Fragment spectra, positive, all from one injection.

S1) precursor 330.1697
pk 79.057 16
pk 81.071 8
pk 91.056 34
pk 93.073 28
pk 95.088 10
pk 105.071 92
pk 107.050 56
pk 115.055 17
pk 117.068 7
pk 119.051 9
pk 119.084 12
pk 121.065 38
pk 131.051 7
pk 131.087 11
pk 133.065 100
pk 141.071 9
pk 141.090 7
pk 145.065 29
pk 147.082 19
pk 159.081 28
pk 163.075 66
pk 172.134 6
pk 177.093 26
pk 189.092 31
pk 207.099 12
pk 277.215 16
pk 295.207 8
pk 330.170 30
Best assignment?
Tentatively c1cc(OCC2CO2)ccc1Cc1ccc(OCC2CO2)cc1 or a related isomer (C19H20O4, [M+NH4]+). Likely class: Benzene and substituted derivatives. Confidence 0.56. RT 5.9 min.
Peaks: m/z 330.170 C19H24NO4+ (precursor) | m/z 189.092 C12H13O2+ | m/z 177.093 C11H13O2+ | m/z 172.134 C9H18NO2+ | m/z 163.075 C10H11O2+ | m/z 159.081 C11H11O+ | m/z 147.082 C10H11O+ | m/z 145.065 C10H9O+ | m/z 141.090 C8H13O2+ | m/z 141.071 C11H9+ | m/z 133.065 C9H9O+ | m/z 131.087 C10H11+ | m/z 131.051 C9H7O+ | m/z 121.065 C8H9O+ | m/z 115.055 C9H7+ | m/z 107.050 C7H7O+ | m/z 105.071 C8H9+ | m/z 91.056 C7H7+ | m/z 81.071 C6H9+
Chance of each structure for C19H20O4 [M+NH4]+: c1cc(OCC2CO2)ccc1Cc1ccc(OCC2CO2)cc1, p=0.30 | c1ccc(OCC2CO2)c(Cc2ccccc2OCC2CO2)c1, p=0.12 | c1ccc(OCC2CO2)c(Cc2ccc(OCC3CO3)cc2)c1, p=0.07 | none of these, p=0.51

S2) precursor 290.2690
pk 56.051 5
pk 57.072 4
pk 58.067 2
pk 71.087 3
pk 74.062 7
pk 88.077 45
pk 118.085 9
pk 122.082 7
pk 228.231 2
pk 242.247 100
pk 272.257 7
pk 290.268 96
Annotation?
C16H36NO3+; most likely C16H35NO3 as [M+H]+. No structure assigned. Likely class: Organonitrogen compounds. Confidence 0.88. RT 5.9 min.
Peaks: m/z 290.268 C16H36NO3+ (precursor) | m/z 272.257 C16H34NO2+ (H2O lost) | m/z 242.247 C15H32NO+ (CH4O2 lost) | m/z 122.082 C4H12NO3+ | m/z 118.085 C5H12NO2+ | m/z 88.077 C4H10NO+
Chance of each structure for C16H35NO3 [M+H]+: N,N-bis(2-hydroxyethyl)dodecan-1-amine oxide, CCCCCCCCCCCC[N+]([O-])(CCO)CCO, p=0.49 | none of these, p=0.51

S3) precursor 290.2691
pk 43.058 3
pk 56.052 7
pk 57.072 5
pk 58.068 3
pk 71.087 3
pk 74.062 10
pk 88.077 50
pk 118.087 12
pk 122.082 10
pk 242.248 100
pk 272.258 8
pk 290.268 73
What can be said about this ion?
C16H36NO3+; most likely C16H35NO3 as [M+H]+. No structure assigned. Likely class: Organonitrogen compounds. Confidence 0.89. RT 5.9 min.
Peaks: m/z 290.268 C16H36NO3+ (precursor) | m/z 272.258 C16H34NO2+ (H2O lost) | m/z 242.248 C15H32NO+ (CH4O2 lost) | m/z 122.082 C4H12NO3+ | m/z 118.087 C5H12NO2+ | m/z 88.077 C4H10NO+
Chance of each structure for C16H35NO3 [M+H]+: N,N-bis(2-hydroxyethyl)dodecan-1-amine oxide, CCCCCCCCCCCC[N+]([O-])(CCO)CCO, p=0.49 | none of these, p=0.51

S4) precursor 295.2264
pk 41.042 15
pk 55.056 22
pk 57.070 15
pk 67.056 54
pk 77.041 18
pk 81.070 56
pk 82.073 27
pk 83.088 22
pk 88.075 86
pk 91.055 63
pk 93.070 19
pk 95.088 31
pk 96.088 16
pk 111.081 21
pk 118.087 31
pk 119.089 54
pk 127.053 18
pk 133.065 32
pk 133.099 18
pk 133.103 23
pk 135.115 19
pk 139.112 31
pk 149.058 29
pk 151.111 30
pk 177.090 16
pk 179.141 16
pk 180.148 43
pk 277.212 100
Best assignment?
Composition C18H31O3+; not identified further. RT 5.9 min.

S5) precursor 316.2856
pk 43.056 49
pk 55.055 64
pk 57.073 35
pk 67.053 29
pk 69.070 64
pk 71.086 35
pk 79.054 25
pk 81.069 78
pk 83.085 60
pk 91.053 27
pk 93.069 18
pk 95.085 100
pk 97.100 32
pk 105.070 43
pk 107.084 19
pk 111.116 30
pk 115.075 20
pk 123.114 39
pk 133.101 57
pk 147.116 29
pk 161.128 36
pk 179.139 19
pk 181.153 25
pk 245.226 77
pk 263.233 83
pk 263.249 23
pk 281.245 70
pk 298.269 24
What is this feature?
C18H38NO3+; most likely C18H34O3 as [M+NH4]+. No structure assigned. Confidence 0.77. RT 6.0 min.
Peaks: m/z 281.245 C18H33O2+ (H2O + NH3 lost) | m/z 245.226 C18H29+ (H9NO3 lost) | m/z 147.116 C11H15+ | m/z 133.101 C10H13+ | m/z 115.075 C6H11O2+ | m/z 111.116 C8H15+ | m/z 105.070 C8H9+ | m/z 97.100 C7H13+ | m/z 95.085 C7H11+ | m/z 93.069 C7H9+ | m/z 91.053 C7H7+ | m/z 83.085 C6H11+ | m/z 81.069 C6H9+ | m/z 79.054 C6H7+ | m/z 71.086 C5H11+ | m/z 69.070 C5H9+ | m/z 67.053 C5H7+ | m/z 55.055 C4H7+
Chance of each structure for C18H34O3 [M+NH4]+: FA 18:1+1O, CCCCCCCCC1OC1CCCCCCCC(=O)O, p=0.30 | 10-Oxooctadecanoic acid, CCCCCCCCC(=O)CCCCCCCCC(=O)O, p=0.09 | none of these, p=0.61

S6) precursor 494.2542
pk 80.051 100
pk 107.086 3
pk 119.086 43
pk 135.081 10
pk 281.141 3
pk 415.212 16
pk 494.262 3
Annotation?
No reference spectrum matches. Tentative formulas, best first: C29H36NO6+ 0.38. Small ions: 119.086 C9H11+, 80.051 C5H6N+. RT 6.0 min.

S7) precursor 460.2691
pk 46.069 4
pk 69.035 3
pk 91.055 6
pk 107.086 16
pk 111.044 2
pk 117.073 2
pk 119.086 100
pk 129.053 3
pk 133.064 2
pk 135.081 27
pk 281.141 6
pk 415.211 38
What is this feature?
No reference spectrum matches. Tentative formulas, best first: C26H38NO6+ 0.44. Precursor loses C2H7N to 415.211. Small ions: 119.086 C9H11+, 107.086 C8H11+, 91.055 C7H7+. RT 6.0 min.

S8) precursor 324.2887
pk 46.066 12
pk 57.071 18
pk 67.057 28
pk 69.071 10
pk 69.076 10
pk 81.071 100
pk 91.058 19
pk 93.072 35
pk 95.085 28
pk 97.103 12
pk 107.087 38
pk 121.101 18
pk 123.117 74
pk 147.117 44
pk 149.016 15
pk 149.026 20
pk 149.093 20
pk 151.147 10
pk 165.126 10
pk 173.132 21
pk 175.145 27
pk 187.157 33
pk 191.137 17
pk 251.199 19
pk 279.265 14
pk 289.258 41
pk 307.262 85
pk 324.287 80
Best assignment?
Best ion formula, uncertain: C20H38NO2+. Confidence 0.88. RT 6.1 min.
Peaks: m/z 324.287 C20H38NO2+ (precursor) | m/z 307.262 C20H35O2+ (NH3 lost) | m/z 251.199 C16H27O2+ (C4H11N lost) | m/z 173.132 C13H17+ | m/z 151.147 C11H19+ | m/z 147.117 C11H15+ | m/z 123.117 C9H15+ | m/z 121.101 C9H13+ | m/z 107.087 C8H11+ | m/z 95.085 C7H11+ | m/z 93.072 C7H9+ | m/z 81.071 C6H9+ | m/z 69.071 C5H9+ | m/z 57.071 C4H9+ | m/z 46.066 C2H8N+

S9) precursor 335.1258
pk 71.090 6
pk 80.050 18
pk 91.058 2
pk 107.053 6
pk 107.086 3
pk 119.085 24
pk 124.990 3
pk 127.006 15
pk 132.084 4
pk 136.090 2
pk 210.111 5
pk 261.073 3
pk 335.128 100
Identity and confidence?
Best ion formula, uncertain: C19H20NaO4+. Another ion of the same compound would help confirm this. RT 6.1 min.

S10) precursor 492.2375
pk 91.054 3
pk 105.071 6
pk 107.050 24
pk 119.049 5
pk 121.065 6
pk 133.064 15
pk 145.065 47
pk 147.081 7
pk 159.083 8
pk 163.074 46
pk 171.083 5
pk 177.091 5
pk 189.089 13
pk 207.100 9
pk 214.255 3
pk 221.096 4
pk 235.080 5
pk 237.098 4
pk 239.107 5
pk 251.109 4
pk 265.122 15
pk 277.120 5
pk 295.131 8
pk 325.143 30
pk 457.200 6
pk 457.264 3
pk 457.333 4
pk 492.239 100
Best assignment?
C29H34NO6+; most likely C29H30O6 as [M+NH4]+. No structure assigned. Confidence 0.93. RT 6.1 min.
Peaks: m/z 492.239 C29H34NO6+ (precursor) | m/z 457.200 C29H29O5+ (H2O + NH3 lost) | m/z 325.143 C20H21O4+ | m/z 295.131 C19H19O3+ | m/z 277.120 C19H17O2+ | m/z 265.122 C18H17O2+ | m/z 251.109 C17H15O2+ | m/z 239.107 C16H15O2+ | m/z 221.096 C16H13O+ | m/z 177.091 C11H13O2+ | m/z 163.074 C10H11O2+ | m/z 147.081 C10H11O+ | m/z 145.065 C10H9O+ | m/z 133.064 C9H9O+ | m/z 121.065 C8H9O+ | m/z 119.049 C8H7O+ | m/z 107.050 C7H7O+ | m/z 105.071 C8H9+ | m/z 91.054 C7H7+
Chance of each structure for C29H30O6 [M+NH4]+: c1ccc(OCC2CO2)c(Cc2cccc(Cc3ccccc3OCC3CO3)c2OCC2CO2)c1, p=0.09 | CC(c1ccc(OCC2CO2)cc1)(c1ccc(OCC2CO2)cc1)c1ccc(OCC2CO2)cc1, p=0.06 | c1cc(OCC2CO2)ccc1Cc1ccc(Cc2ccc(OCC3CO3)cc2)c(OCC2CO2)c1, p=0.04 | none of these, p=0.81

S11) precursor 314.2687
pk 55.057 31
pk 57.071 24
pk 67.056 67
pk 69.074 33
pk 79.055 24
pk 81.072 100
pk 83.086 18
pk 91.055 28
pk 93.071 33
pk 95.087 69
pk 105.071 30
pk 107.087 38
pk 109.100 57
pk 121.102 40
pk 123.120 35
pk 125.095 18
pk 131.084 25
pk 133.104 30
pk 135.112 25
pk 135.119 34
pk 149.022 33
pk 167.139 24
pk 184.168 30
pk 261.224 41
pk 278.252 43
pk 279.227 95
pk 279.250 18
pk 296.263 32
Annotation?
Composition C18H36NO3+; not identified further. This scan alone may not settle the call. RT 6.1 min.

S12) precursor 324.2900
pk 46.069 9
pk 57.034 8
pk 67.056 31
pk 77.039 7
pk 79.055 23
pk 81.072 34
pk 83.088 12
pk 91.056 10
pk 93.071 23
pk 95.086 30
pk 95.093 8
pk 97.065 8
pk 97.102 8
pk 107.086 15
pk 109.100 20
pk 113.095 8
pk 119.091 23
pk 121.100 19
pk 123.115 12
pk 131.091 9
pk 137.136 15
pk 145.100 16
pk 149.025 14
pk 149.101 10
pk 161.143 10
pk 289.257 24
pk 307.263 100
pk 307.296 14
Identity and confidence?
C20H38NO2+; most likely C20H34O2 as [M+NH4]+. No structure assigned. Confidence 0.80. RT 6.1 min.
Peaks: m/z 307.263 C20H35O2+ (NH3 lost) | m/z 145.100 C11H13+ | m/z 121.100 C9H13+ | m/z 113.095 C7H13O+ | m/z 109.100 C8H13+ | m/z 107.086 C8H11+ | m/z 97.102 C7H13+ | m/z 97.065 C6H9O+ | m/z 95.086 C7H11+ | m/z 93.071 C7H9+ | m/z 91.056 C7H7+ | m/z 79.055 C6H7+ | m/z 77.039 C6H5+ | m/z 67.056 C5H7+ | m/z 57.034 C3H5O+

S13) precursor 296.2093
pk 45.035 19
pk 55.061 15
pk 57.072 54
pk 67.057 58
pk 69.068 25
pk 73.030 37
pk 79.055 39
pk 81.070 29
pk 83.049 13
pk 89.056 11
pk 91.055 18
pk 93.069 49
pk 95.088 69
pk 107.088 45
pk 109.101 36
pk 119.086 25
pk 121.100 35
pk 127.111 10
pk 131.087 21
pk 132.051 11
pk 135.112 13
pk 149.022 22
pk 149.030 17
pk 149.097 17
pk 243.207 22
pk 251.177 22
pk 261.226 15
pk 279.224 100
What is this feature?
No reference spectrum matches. No confident formula. Small ions: 135.112 C5H15N2O2+, 119.086 C9H11+, 91.055 C7H7+, 81.070 C6H9+, 79.055 C6H7+, 73.030 C3H5O2+, 45.035 C2H5O+. Often a marker: 91.055 (benzyl or tropylium); isomers are possible. RT 6.1 min.

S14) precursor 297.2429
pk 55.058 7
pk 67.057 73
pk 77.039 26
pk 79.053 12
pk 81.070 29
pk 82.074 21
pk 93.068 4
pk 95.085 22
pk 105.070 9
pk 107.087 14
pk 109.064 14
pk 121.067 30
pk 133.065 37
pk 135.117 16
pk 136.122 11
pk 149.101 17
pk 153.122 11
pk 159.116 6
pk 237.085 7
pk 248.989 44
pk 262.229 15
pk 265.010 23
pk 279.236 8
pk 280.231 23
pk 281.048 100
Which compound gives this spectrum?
Best ion formula, uncertain: C18H33O3+. Much of the strong signal is not assigned to this ion. RT 6.1 min.

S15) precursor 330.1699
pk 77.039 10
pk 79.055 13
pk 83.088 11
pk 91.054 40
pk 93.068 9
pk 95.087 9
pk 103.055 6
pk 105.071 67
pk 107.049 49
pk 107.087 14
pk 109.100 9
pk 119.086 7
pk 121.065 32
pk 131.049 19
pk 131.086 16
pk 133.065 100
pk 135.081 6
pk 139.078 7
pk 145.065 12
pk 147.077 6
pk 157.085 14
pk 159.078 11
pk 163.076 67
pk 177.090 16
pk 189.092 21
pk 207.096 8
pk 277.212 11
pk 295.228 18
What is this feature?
Tentatively c1cc(OCC2CO2)ccc1Cc1ccc(OCC2CO2)cc1 or a related isomer (C19H20O4, [M+NH4]+). Likely class: Benzene and substituted derivatives. Confidence 0.55. RT 6.2 min.
Peaks: m/z 189.092 C12H13O2+ | m/z 177.090 C11H13O2+ | m/z 163.076 C10H11O2+ | m/z 157.085 C8H13O3+ | m/z 145.065 C10H9O+ | m/z 135.081 C9H11O+ | m/z 133.065 C9H9O+ | m/z 131.086 C10H11+ | m/z 131.049 C9H7O+ | m/z 121.065 C8H9O+ | m/z 119.086 C9H11+ | m/z 107.087 C8H11+ | m/z 107.049 C7H7O+ | m/z 105.071 C8H9+ | m/z 103.055 C8H7+ | m/z 91.054 C7H7+ | m/z 79.055 C6H7+ | m/z 77.039 C6H5+
Chance of each structure for C19H20O4 [M+NH4]+: c1cc(OCC2CO2)ccc1Cc1ccc(OCC2CO2)cc1, p=0.30 | c1ccc(OCC2CO2)c(Cc2ccccc2OCC2CO2)c1, p=0.12 | c1ccc(OCC2CO2)c(Cc2ccc(OCC3CO3)cc2)c1, p=0.07 | none of these, p=0.51

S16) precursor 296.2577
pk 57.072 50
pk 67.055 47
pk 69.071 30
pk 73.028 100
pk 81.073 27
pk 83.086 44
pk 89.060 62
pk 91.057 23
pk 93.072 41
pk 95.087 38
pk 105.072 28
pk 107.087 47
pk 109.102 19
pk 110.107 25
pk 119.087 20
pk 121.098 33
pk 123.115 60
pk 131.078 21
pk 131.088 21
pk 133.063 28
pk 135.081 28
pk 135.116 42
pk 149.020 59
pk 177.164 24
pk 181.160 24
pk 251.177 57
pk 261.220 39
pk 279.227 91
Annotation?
Composition C18H34NO2+; not identified further. RT 6.2 min.

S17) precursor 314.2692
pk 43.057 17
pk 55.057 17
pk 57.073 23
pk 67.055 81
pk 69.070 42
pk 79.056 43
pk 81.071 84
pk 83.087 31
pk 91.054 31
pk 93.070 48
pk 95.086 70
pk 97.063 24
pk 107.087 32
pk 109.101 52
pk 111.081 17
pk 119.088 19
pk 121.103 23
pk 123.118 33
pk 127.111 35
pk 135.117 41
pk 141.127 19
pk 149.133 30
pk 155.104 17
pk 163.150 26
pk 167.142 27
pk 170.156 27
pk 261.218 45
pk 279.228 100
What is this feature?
Composition C18H36NO3+; not identified further. Confidence 1.00. RT 6.2 min.
Peaks: m/z 167.142 C11H19O+ | m/z 163.150 C12H19+ | m/z 149.133 C11H17+ | m/z 141.127 C9H17O+ | m/z 135.117 C10H15+ | m/z 127.111 C8H15O+ | m/z 123.118 C9H15+ | m/z 111.081 C7H11O+ | m/z 109.101 C8H13+ | m/z 107.087 C8H11+ | m/z 95.086 C7H11+ | m/z 93.070 C7H9+ | m/z 91.054 C7H7+ | m/z 83.087 C6H11+ | m/z 81.071 C6H9+ | m/z 79.056 C6H7+ | m/z 69.070 C5H9+ | m/z 67.055 C5H7+

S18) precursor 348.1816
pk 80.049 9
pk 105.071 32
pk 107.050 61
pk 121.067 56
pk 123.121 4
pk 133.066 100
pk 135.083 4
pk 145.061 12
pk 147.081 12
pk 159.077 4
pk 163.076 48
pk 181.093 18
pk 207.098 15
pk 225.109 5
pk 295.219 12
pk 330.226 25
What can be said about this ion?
C19H26NO5+; most likely C19H22O5 as [M+NH4]+. No structure assigned. Confidence 0.86. RT 6.2 min.
Peaks: m/z 163.076 C10H11O2+ | m/z 147.081 C10H11O+ | m/z 133.066 C9H9O+ | m/z 107.050 C7H7O+ | m/z 105.071 C8H9+

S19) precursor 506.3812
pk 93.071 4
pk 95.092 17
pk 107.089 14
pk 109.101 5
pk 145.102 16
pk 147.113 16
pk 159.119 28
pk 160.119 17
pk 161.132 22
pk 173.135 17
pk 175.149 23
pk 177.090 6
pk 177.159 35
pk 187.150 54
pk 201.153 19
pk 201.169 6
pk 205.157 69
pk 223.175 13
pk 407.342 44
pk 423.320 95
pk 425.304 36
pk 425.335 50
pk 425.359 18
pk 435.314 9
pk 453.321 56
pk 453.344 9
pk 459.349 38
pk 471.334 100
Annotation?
Best ion formula, uncertain: C30H52NO5+. RT 6.2 min.

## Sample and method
Source given for the study: unidentified soil organisms
Acquired on: TripleTOF 5600
Study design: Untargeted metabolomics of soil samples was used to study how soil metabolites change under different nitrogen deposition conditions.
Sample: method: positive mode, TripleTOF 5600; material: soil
Study: Nitrogen deposition soil samples
Tags: untargeted soil metabolomics
